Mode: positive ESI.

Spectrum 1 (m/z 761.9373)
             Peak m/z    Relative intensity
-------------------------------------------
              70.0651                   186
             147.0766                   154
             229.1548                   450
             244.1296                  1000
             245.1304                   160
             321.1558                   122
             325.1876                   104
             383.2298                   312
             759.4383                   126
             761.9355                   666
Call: Low-mass fragments fit 147.0766 C5H11N2O3+, 70.0651 C4H8N+. Retention time: 420 s.

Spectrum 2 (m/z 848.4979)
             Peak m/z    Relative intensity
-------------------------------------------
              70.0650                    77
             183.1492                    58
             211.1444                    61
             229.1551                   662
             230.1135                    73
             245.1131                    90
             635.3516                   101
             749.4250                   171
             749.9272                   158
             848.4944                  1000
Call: Low-mass fragments fit 70.0650 C4H8N+. Retention time: 434 s.

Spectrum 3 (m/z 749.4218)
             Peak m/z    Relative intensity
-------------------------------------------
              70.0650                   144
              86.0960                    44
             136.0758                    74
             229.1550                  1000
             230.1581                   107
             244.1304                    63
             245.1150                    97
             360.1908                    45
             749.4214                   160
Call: Low-mass fragments fit 136.0758 C8H10NO+, 70.0650 C4H8N+. Retention time: 424 s.

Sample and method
Source: Burkholderia
Mass spectrometer: impact
Extract: solid-phase extraction
Medium: LB
Time: 48 h
Strain: Burkholderia cenocepacia J2315
Title: Burkholderia trimethoprim LB
